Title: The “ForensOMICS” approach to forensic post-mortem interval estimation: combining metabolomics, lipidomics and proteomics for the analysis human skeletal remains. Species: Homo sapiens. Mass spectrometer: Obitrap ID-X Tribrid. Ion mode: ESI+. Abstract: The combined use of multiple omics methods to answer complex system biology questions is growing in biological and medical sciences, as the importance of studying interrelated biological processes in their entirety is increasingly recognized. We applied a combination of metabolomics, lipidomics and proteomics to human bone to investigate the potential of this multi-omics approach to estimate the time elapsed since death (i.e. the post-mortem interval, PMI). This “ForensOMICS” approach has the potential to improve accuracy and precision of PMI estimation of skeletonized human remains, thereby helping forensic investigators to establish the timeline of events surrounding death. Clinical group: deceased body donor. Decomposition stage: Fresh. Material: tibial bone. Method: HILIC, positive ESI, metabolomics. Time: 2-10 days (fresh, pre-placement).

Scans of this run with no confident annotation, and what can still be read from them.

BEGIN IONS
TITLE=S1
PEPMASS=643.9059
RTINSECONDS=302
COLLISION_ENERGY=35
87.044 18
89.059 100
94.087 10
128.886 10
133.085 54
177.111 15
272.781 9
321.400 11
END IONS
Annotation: No annotation. The spectrum may be mixed.

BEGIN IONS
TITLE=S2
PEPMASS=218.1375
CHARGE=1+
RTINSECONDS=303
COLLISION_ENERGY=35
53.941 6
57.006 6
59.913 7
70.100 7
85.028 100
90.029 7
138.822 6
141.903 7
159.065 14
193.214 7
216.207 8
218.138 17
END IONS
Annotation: Tentative composition C10H20NO4+.
Peak assignments: m/z 218.138 precursor; m/z 159.065 C7H11O4+; m/z 85.028 C4H5O2+

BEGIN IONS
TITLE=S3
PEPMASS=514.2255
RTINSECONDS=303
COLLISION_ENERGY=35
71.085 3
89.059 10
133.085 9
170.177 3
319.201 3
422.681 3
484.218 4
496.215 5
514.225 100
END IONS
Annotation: Tentative composition C23H33N5NaO7+. This scan alone may not settle the call.
Peak assignments: m/z 514.225 precursor; m/z 496.215 C23H31N5NaO6+; m/z 133.085 C6H13O3+; m/z 89.059 C4H9O2+; m/z 71.085 C5H11+
